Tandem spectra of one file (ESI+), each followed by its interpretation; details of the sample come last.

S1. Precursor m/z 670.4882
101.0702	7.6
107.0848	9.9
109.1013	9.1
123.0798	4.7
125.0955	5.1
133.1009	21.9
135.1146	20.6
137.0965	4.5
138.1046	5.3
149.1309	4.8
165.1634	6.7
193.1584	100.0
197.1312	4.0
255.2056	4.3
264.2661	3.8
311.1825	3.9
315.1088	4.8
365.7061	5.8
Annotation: Low-mass fragments fit 165.1634 C12H21+, 109.1013 C8H13+, 101.0702 C4H9N2O+. Retention 13.7 min.

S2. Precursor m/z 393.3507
105.0696	50.9 <C8H9+>
107.0853	65.9 <C8H11+>
109.1013	42.3 <C8H13+>
117.0671	18.6
119.0849	100.0 <C9H11+>
121.1000	81.5
123.1166	35.5 <C9H15+>
131.0845	29.2 <C10H11+>
133.1004	43.1
135.1160	34.4 <C10H15+>
137.1319	24.2 <C10H17+>
143.0863	16.0 <C11H11+>
145.1012	38.7 <C11H13+>
147.1158	31.7 <C11H15+>
149.1315	16.7 <C11H17+>
157.1002	16.7 <C12H13+>
159.1153	22.8 <C12H15+>
187.1474	20.1 <C14H19+>
Annotation: Ion formula probably C29H45+. Confidence 0.53. Retention 13.8 min.

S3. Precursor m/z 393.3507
105.0696	59.6 <C8H9+>
107.0851	62.5 <C8H11+>
109.1013	63.6 <C8H13+>
119.0845	100.0 <C9H11+>
121.1016	40.1
123.1156	31.2 <C9H15+>
131.0847	45.0 <C10H11+>
133.1007	37.3
135.1181	17.1
137.1317	50.0 <C10H17+>
145.1013	43.4 <C11H13+>
147.1162	22.9 <C11H15+>
149.1300	19.2
159.1165	20.9 <C12H15+>
161.1322	32.1 <C12H17+>
173.1326	27.4 <C13H17+>
213.1601	26.1
215.1783	18.5 <C16H23+>
Annotation: Ion formula probably C29H45+. Confidence 0.53. Retention 13.8 min.

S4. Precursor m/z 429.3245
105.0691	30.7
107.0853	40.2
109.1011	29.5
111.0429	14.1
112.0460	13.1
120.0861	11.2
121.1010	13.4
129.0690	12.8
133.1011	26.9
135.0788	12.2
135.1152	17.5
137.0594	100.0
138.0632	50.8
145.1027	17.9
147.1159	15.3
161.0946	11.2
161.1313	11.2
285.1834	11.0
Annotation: Low-mass fragments fit 109.1011 C8H13+, 107.0853 C8H11+. Retention 13.8 min.

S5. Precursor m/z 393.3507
107.0849	73.6 <C8H11+>
109.1013	74.9 <C8H13+>
117.0699	24.6 <C9H9+>
119.0840	100.0 <C9H11+>
121.1001	60.4
123.1170	14.3 <C9H15+>
131.0854	18.5 <C10H11+>
133.1007	34.9
135.1179	28.5
137.1315	42.9 <C10H17+>
145.0997	43.7 <C11H13+>
147.1164	89.2 <C11H15+>
159.1171	30.8 <C12H15+>
169.1030	14.3
173.1320	42.9 <C13H17+>
174.9985	16.7
199.1478	21.6 <C15H19+>
376.2533	13.9
Annotation: Ion formula probably C29H45+. Confidence 0.53. Retention 13.8 min.

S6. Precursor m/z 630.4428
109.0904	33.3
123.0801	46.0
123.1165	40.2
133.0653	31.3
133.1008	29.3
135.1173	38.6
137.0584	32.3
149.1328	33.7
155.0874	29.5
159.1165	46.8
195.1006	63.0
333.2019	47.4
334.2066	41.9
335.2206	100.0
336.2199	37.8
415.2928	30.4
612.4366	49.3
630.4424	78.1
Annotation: Low-mass fragments fit 159.1165 C12H15+, 149.1328 C11H17+, 135.1173 C10H15+, 123.1165 C9H15+. Retention 13.8 min.

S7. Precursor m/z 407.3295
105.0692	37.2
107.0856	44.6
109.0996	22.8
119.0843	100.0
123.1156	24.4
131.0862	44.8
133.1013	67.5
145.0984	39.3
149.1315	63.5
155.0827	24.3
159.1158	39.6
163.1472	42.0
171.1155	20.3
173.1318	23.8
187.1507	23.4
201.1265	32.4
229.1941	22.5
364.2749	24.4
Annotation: Tentative formulas, best first: C29H43O+ 0.66. Under C29H43O+: peaks explained: 229.1941 C17H25+, 201.1265 C14H17O+, 173.1318 C13H17+, 171.1155 C13H15+, 163.1472 C12H19+, 159.1158 C12H15+, 149.1315 C11H17+, 131.0862 C10H11+, 123.1156 C9H15+, 119.0843 C9H11+, 109.0996 C8H13+, 107.0856 C8H11+, 105.0692 C8H9+. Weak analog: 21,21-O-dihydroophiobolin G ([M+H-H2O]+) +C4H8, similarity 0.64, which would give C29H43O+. Retention 13.8 min.

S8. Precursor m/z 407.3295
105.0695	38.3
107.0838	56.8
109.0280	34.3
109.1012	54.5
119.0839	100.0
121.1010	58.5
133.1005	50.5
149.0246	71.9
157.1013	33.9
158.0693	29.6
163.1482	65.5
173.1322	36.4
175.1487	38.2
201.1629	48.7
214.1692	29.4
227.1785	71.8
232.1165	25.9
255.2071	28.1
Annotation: Low-mass fragments fit 173.1322 C13H17+, 163.1482 C12H19+, 157.1013 C12H13+, 109.1012 C8H13+, 105.0695 C8H9+. Retention 13.9 min.

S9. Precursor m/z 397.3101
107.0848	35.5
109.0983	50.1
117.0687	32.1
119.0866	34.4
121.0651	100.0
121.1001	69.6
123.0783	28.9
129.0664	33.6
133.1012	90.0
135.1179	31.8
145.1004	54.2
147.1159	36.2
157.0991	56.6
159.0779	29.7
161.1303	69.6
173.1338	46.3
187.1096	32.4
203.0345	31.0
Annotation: Composition C27H41O2+; not identified further. Retention 13.9 min.

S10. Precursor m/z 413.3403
105.0699	100.0 <C8H9+>
107.0849	32.3 <C8H11+>
109.1009	57.9 <C8H13+>
111.1181	18.6
119.0855	43.0 <C9H11+>
121.1021	29.0
122.0944	15.8
123.0782	33.5
123.1164	21.7 <C9H15+>
131.0833	53.5
133.1007	32.9
145.0989	33.3
147.1162	25.1 <C11H15+>
157.1002	30.2 <C12H13+>
161.1301	41.9
185.0937	21.4
217.0929	14.7
283.1785	37.3
Annotation: Likely formula C28H44O2 ([M+H]+, ion C28H45O2+). Confidence 0.76. Retention 13.9 min.

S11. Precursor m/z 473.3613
105.0696	57.0 <C8H9+>
107.0855	50.2 <C8H11+>
109.1014	37.4 <C8H13+>
111.0801	28.5 <C7H11O+>
119.0854	100.0 <C9H11+>
131.0859	23.5 <C10H11+>
133.1003	32.8
135.1143	39.6
137.0949	24.7 <C9H13O+>
143.0850	29.0 <C11H11+>
147.0784	25.3
161.0940	27.2
167.1041	22.7
185.1332	24.3 <C14H17+>
187.1453	31.6
211.1444	22.8
237.0896	22.4
268.1074	63.1
Annotation: Likely formula C30H48O4 ([M+H]+, ion C30H49O4+). Confidence 0.83. Retention 13.9 min.

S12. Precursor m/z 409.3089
105.0696	12.3 <C8H9+>
107.0851	38.8 <C8H11+>
109.1008	13.5 <C8H13+>
119.0487	8.0 <C8H7O+>
119.0844	10.9 <C9H11+>
129.0692	8.2 <C10H9+>
131.0857	11.2 <C10H11+>
133.1006	12.8
143.0850	12.3 <C11H11+>
149.0981	13.9
158.0723	7.8
173.0962	100.0 <C12H13O+>
173.1329	8.2 <C13H17+>
182.1072	7.7
185.1319	19.6 <C14H17+>
199.1125	8.6 <C14H15O+>
267.1745	19.2 <C19H23O+>
268.1820	13.1
Annotation: Ion formula probably C28H41O2+. Confidence 0.64. Retention 13.9 min.

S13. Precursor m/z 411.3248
101.0584	31.9 <C5H9O2+>
105.0690	44.7 <C8H9+>
107.0849	100.0 <C8H11+>
109.1012	18.1 <C8H13+>
119.0841	55.5 <C9H11+>
121.0994	31.6
123.0783	19.7
131.0822	26.0
133.1002	49.1
143.0848	20.7 <C11H11+>
145.1014	40.3 <C11H13+>
147.0757	23.1
159.1175	38.5 <C12H15+>
171.1142	30.2
181.1006	18.4 <C14H13+>
187.1464	17.6 <C14H19+>
193.1191	28.5
197.0948	22.1 <C14H13O+>
Annotation: Ion formula probably C28H43O2+. Confidence 0.54. Retention 13.9 min.

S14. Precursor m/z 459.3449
105.0690	36.8 <C8H9+>
107.0849	100.0 <C8H11+>
109.1011	48.5 <C8H13+>
119.0847	28.9 <C9H11+>
121.0996	40.4
123.1165	24.5 <C9H15+>
125.0964	12.2 <C8H13O+>
131.0856	17.0 <C10H11+>
133.1007	44.5
135.1159	55.8 <C10H15+>
145.1012	18.7 <C11H13+>
147.1159	21.3 <C11H15+>
155.1079	10.2
157.1002	12.4 <C12H13+>
159.1172	10.9 <C12H15+>
161.1321	19.6 <C12H17+>
175.1485	12.5 <C13H19+>
249.1846	11.5 <C16H25O2+>
Annotation: Ion formula probably C29H47O4+. Confidence 0.81. Retention 13.9 min.

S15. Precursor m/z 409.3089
107.0848	30.4 <C8H11+>
109.1011	8.8 <C8H13+>
116.0593	6.6
123.1165	16.1 <C9H15+>
135.1170	6.1 <C10H15+>
145.1019	15.1 <C11H13+>
146.1077	5.9
147.1167	7.8 <C11H15+>
170.1091	7.4
173.0947	100.0 <C12H13O+>
185.0956	10.4 <C13H13O+>
187.1111	9.6 <C13H15O+>
187.1432	5.8
191.1064	22.4 <C12H15O2+>
199.1113	9.7 <C14H15O+>
211.0742	7.0 <C14H11O2+>
213.1292	5.7
268.1809	6.6
Annotation: Ion formula probably C28H41O2+. Confidence 0.79. Retention 13.9 min.

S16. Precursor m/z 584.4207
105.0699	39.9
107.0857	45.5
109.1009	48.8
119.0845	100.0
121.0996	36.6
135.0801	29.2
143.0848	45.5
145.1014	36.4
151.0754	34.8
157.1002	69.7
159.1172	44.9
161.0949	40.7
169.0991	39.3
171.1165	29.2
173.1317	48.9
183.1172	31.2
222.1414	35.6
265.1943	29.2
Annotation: Low-mass fragments fit 171.1165 C13H15+, 159.1172 C12H15+, 145.1014 C11H13+, 143.0848 C11H11+, 109.1009 C8H13+, 107.0857 C8H11+, 105.0699 C8H9+. Retention 13.9 min.

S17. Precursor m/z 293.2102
101.0998	11.0
104.0620	19.4
105.0702	100.0 <C8H9+>
107.0495	48.7 <C7H7O+>
107.0814	12.4
109.0677	36.0
117.0703	38.6 <C9H9+>
119.0840	88.3 <C9H11+>
121.0637	29.7 <C8H9O+>
134.0714	11.8
149.0934	45.4
151.1106	88.2 <C10H15O+>
154.0731	29.8
163.1103	31.3 <C11H15O+>
164.1185	15.2
175.0499	15.7
185.1306	32.0
278.1744	14.1
Annotation: Ion formula probably C18H29O3+. Confidence 0.68. Retention 14.0 min.

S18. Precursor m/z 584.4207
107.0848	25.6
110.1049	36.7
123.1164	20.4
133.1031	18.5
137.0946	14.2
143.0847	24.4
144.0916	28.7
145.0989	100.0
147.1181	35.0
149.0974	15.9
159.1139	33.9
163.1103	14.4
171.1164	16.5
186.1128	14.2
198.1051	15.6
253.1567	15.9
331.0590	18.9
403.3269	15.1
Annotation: Low-mass fragments fit 171.1164 C13H15+, 123.1164 C9H15+. Retention 14.0 min.

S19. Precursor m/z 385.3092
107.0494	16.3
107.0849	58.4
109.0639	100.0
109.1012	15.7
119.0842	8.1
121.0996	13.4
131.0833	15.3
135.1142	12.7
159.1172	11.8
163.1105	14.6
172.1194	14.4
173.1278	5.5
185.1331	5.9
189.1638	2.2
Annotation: Tentative formulas, best first: C26H41O2+ 0.73; C21H41N2O4+ 0.18. Under C26H41O2+: assigned ions: 185.1331 C14H17+, 163.1105 C11H15O+, 159.1172 C12H15+, 119.0842 C9H11+, 109.1012 C8H13+, 109.0639 C7H9O+, 107.0849 C8H11+, 107.0494 C7H7O+. Retention 14.0 min.

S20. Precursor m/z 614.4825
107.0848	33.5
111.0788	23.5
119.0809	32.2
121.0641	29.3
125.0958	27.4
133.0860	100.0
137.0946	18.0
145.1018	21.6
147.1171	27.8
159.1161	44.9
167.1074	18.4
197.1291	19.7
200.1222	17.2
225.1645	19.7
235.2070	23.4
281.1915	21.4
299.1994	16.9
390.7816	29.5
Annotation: Low-mass fragments fit 159.1161 C12H15+, 147.1171 C11H15+, 145.1018 C11H13+. Retention 14.0 min.

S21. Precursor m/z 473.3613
105.0687	40.4 <C8H9+>
107.0847	51.6 <C8H11+>
109.0649	22.8 <C7H9O+>
109.1013	100.0 <C8H13+>
111.0780	20.9
119.0844	34.2 <C9H11+>
121.0646	27.2 <C8H9O+>
121.0997	79.5
135.1168	48.2 <C10H15+>
145.1009	38.3 <C11H13+>
147.1156	67.3 <C11H15+>
149.0932	18.8
159.1129	21.2
161.1325	37.5 <C12H17+>
173.1369	17.2
223.1489	40.5 <C17H19+>
247.1693	20.5 <C16H23O2+>
251.1749	23.9
Annotation: Likely formula C30H48O4 ([M+H]+, ion C30H49O4+). Confidence 0.84. Retention 14.0 min.

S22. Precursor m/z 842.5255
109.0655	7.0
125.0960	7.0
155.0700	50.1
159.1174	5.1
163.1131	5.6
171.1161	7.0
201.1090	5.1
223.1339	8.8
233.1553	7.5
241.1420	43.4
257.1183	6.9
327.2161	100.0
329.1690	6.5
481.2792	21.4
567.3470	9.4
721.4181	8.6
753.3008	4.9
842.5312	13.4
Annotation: Low-mass fragments fit 159.1174 C12H15+, 109.0655 C7H9O+. Retention 14.1 min.

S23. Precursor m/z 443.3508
107.0831	36.4
113.0561	19.6
119.0842	100.0 <C9H11+>
121.0998	28.9
123.0784	18.2
123.1167	35.1 <C9H15+>
133.0635	29.7 <C9H9O+>
133.0998	47.1
143.0843	31.3 <C11H11+>
147.1158	27.8 <C11H15+>
161.1305	26.3 <C12H17+>
173.0961	22.9 <C12H13O+>
174.0661	18.3
175.1477	20.4 <C13H19+>
183.1159	60.6 <C14H15+>
211.1445	19.4
261.1842	17.5 <C17H25O2+>
379.2091	20.8
Annotation: Ion formula probably C29H47O3+. Confidence 0.81. Retention 14.2 min.

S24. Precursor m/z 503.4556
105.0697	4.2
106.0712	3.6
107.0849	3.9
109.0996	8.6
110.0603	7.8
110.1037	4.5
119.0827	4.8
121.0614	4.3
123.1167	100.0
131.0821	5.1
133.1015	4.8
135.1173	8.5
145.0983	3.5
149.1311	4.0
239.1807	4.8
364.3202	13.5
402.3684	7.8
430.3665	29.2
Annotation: Tentative formulas, best first: C32H59N2O2+ 0.60. If right, neutral C32H58N2O2, [M+H]+. Under C32H59N2O2+: fragment formulas: 430.3665 C28H48NO2+, 402.3684 C27H48NO+, 364.3202 C23H42NO2+, 239.1807 C18H23+, 149.1311 C11H17+, 135.1173 C10H15+, 131.0821 C5H11N2O2+, 123.1167 C9H15+, 110.0603 C6H8NO+, 109.0996 C8H13+, 105.0697 C8H9+. Retention 14.2 min.

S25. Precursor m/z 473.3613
105.0694	43.8 <C8H9+>
107.0848	62.0 <C8H11+>
109.1008	59.5 <C8H13+>
111.0781	32.3
113.0604	19.9 <C6H9O2+>
117.0703	22.7 <C9H9+>
119.0846	91.4 <C9H11+>
123.0806	51.1 <C8H11O+>
133.1007	79.1
135.1159	100.0 <C10H15+>
137.1285	28.9
161.1299	43.5
171.1140	21.6
179.1056	22.3 <C11H15O2+>
183.1160	19.9 <C14H15+>
197.1163	34.4 <C11H17O3+>
197.1330	23.4 <C15H17+>
229.1921	20.8
Annotation: Likely formula C30H48O4 ([M+H]+, ion C30H49O4+). Confidence 0.83. Retention 14.2 min.

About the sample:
Sample origin: Oldenlandia diffusa
Instrument: 6545 Q-TOF LC/MS
Preparation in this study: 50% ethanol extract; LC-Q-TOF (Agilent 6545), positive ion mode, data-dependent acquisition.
Extract: 50% ethanol
Material: herbal medicine (traditional Chinese medicine) extract
Data set: TCM BHSSC 50% EtOH extract Positive ion data
